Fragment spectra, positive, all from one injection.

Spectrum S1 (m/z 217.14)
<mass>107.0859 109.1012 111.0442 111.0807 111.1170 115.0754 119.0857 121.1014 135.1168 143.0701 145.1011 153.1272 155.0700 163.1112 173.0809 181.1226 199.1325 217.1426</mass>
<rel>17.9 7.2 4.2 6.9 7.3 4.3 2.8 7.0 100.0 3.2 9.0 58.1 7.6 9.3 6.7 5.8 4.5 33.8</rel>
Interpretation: Not annotated. RT 211 s.

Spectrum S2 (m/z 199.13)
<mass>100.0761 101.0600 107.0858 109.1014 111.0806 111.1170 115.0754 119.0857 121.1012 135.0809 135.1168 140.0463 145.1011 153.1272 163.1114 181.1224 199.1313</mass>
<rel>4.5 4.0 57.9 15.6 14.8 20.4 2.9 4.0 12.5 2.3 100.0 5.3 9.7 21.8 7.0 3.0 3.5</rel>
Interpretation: No confident match or formula. RT 212 s.

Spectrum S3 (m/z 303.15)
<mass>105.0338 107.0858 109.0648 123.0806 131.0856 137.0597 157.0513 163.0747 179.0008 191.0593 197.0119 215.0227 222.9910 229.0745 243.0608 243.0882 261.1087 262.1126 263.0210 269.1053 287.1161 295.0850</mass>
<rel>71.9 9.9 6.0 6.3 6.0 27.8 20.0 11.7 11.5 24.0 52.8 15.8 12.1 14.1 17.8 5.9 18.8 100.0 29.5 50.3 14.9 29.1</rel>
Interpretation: Small ions: 131.0856 C10H11+, 123.0806 C8H11O+, 109.0648 C7H9O+, 107.0858 C8H11+. RT 214 s.

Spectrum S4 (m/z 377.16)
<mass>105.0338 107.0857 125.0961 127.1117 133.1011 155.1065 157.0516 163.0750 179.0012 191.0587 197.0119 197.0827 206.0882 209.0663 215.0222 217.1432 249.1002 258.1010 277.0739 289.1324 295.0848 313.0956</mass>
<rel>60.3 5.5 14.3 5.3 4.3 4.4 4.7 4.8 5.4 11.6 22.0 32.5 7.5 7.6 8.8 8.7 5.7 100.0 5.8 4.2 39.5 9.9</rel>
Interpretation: Small ions: 127.1117 C8H15O+, 125.0961 C8H13O+, 107.0857 C8H11+. RT 214 s.

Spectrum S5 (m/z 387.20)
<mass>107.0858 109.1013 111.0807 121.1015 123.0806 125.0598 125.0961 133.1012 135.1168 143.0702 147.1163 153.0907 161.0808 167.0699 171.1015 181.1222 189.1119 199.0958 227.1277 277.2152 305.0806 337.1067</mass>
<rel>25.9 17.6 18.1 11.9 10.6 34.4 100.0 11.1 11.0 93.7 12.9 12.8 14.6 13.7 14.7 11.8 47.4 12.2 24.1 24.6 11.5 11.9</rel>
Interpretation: Small ions: 147.1163 C11H15+, 143.0702 C7H11O3+, 135.1168 C10H15+, 133.1012 C10H13+, 125.0961 C8H13O+, 125.0598 C7H9O2+, 123.0806 C8H11O+, 111.0807 C7H11O+, 109.1013 C8H13+, 107.0858 C8H11+. RT 214 s.

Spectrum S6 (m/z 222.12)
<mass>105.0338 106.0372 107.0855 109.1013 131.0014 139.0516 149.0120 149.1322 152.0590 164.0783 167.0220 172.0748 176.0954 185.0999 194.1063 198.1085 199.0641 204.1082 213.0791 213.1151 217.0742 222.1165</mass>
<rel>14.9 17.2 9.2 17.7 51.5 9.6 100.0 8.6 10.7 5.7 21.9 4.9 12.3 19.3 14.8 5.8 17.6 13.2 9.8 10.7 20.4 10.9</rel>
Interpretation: Small ions: 149.1322 C11H17+. RT 217 s.

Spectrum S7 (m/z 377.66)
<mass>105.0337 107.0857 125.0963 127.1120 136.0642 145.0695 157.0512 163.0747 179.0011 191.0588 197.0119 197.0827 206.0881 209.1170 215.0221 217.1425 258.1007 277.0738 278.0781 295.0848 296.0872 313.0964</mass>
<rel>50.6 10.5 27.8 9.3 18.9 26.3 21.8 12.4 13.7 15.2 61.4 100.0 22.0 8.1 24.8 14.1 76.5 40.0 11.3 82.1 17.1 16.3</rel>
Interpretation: Small ions: 127.1120 C8H15O+, 125.0963 C8H13O+, 107.0857 C8H11+. RT 219 s.

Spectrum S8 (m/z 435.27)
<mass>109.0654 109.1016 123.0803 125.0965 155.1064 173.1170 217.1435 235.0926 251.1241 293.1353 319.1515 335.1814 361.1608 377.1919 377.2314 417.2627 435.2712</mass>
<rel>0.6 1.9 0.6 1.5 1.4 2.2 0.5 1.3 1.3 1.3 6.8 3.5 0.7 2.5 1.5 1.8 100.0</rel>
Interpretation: Small ions: 125.0965 C8H13O+, 109.1016 C8H13+, 109.0654 C7H9O+. RT 219 s.

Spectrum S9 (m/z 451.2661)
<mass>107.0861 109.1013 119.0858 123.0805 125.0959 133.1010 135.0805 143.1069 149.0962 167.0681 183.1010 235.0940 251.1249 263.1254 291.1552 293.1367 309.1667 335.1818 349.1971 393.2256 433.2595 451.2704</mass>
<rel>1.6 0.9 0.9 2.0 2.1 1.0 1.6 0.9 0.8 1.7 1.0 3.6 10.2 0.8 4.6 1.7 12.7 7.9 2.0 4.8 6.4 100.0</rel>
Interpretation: Small ions: 149.0962 C10H13O+, 143.1069 C8H15O2+, 135.0805 C9H11O+, 133.1010 C10H13+, 123.0805 C8H11O+, 119.0858 C9H11+, 109.1013 C8H13+, 107.0861 C8H11+. RT 222 s.

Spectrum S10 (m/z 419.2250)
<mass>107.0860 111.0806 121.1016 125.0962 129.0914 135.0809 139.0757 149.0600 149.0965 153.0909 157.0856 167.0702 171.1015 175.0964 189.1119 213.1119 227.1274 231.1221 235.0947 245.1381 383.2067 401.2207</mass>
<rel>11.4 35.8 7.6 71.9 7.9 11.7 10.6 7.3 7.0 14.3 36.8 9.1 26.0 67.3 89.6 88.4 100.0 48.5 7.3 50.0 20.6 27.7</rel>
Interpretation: Small ions: 149.0965 C10H13O+, 135.0809 C9H11O+, 129.0914 C7H13O2+, 125.0962 C8H13O+, 111.0806 C7H11O+, 107.0860 C8H11+. RT 222 s.

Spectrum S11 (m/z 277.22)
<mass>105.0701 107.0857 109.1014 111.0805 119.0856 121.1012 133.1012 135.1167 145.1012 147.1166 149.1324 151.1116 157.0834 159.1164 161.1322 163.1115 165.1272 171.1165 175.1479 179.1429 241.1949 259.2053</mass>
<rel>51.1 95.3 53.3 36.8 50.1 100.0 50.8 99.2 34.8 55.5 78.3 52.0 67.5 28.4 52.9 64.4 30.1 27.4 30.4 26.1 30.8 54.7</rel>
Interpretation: No annotation. RT 222 s.

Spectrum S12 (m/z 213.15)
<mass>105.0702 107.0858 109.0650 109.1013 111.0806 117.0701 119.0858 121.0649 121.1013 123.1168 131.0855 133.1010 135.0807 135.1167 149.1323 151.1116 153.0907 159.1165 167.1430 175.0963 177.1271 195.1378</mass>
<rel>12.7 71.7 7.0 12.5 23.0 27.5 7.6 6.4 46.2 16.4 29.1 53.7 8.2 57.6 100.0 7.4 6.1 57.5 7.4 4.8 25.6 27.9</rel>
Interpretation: Small ions: 159.1165 C12H15+, 149.1323 C11H17+, 135.1167 C10H15+, 123.1168 C9H15+, 111.0806 C7H11O+, 109.1013 C8H13+, 109.0650 C7H9O+, 107.0858 C8H11+. RT 222 s.

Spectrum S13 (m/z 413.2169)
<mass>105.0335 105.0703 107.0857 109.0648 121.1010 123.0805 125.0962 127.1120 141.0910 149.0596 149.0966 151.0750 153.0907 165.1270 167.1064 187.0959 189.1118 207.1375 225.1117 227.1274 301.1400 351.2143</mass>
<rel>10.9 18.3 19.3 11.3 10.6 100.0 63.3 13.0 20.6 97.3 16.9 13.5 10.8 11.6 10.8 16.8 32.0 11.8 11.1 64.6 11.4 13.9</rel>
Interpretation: Small ions: 149.0966 C10H13O+, 141.0910 C8H13O2+, 127.1120 C8H15O+, 125.0962 C8H13O+, 123.0805 C8H11O+, 109.0648 C7H9O+, 107.0857 C8H11+, 105.0703 C8H9+. RT 223 s.

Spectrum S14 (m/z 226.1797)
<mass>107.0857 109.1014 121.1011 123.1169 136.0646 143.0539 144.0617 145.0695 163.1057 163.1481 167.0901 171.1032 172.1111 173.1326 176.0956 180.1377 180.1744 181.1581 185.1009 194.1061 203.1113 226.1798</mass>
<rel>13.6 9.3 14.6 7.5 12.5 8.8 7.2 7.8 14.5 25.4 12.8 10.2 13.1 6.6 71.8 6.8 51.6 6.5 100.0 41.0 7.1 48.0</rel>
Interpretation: Small ions: 163.1481 C12H19+, 123.1169 C9H15+, 109.1014 C8H13+, 107.0857 C8H11+. RT 224 s.

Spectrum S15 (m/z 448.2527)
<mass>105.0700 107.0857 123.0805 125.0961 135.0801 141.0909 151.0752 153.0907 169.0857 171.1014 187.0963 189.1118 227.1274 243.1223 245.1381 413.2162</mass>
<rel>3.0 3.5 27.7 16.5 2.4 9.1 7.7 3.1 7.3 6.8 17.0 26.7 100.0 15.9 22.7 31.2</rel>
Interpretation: Small ions: 125.0961 C8H13O+, 123.0805 C8H11O+. RT 224 s.

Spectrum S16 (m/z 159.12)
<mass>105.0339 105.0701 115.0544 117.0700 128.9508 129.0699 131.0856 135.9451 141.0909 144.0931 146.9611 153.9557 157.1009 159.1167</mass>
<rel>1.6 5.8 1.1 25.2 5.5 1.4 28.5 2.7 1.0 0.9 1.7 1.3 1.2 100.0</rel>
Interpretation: Unknown. RT 225 s.

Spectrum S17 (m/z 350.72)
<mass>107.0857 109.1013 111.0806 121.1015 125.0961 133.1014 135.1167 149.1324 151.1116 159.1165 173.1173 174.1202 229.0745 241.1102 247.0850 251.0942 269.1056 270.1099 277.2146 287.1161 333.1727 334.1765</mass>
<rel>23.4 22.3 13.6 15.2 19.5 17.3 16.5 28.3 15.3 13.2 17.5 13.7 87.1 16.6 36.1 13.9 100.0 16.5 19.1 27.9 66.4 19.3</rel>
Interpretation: Small ions: 149.1324 C11H17+, 135.1167 C10H15+, 133.1014 C10H13+, 125.0961 C8H13O+, 111.0806 C7H11O+, 109.1013 C8H13+, 107.0857 C8H11+. RT 226 s.

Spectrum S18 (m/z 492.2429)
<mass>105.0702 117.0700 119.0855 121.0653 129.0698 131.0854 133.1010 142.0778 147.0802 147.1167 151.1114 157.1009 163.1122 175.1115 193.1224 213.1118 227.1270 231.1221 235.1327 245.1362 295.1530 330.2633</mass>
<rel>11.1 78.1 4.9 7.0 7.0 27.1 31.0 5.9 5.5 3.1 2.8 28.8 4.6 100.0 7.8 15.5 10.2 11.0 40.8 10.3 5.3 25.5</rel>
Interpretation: Small ions: 157.1009 C12H13+, 133.1010 C10H13+, 131.0854 C10H11+, 129.0698 C10H9+, 121.0653 C8H9O+, 117.0700 C9H9+, 105.0702 C8H9+. RT 227 s.

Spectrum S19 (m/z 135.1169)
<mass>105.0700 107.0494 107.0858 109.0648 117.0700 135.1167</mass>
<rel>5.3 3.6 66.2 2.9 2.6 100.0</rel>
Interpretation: Small ions: 107.0858 C8H11+, 105.0700 C8H9+. RT 228 s.

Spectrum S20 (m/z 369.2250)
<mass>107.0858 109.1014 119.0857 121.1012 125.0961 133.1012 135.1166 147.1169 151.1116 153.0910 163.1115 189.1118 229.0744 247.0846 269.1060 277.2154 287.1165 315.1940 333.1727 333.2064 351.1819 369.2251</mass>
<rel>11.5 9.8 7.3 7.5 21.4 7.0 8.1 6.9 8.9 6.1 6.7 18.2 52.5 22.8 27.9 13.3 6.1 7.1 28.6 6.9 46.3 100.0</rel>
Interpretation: Small ions: 147.1169 C11H15+, 135.1166 C10H15+, 133.1012 C10H13+, 125.0961 C8H13O+, 119.0857 C9H11+, 109.1014 C8H13+, 107.0858 C8H11+. RT 230 s.

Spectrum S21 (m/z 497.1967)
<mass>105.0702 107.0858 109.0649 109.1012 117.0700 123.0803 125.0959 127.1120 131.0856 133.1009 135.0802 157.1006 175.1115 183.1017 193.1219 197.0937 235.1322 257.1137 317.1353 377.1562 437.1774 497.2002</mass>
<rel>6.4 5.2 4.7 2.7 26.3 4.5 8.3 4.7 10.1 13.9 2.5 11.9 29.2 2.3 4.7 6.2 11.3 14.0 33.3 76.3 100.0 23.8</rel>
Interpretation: Small ions: 157.1006 C12H13+, 133.1009 C10H13+, 131.0856 C10H11+, 117.0700 C9H9+, 107.0858 C8H11+, 105.0702 C8H9+. RT 230 s.

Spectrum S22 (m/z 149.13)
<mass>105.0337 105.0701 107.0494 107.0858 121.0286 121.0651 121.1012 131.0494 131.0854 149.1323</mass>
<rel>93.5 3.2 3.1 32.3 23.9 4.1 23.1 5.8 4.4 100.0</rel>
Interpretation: Unknown. RT 230 s.

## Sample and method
Mass spectrometer: qExactive
Method: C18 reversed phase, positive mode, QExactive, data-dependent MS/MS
Run type: blank
Project: Fermentation Festival Samples GNPS
Tags: Fermentation
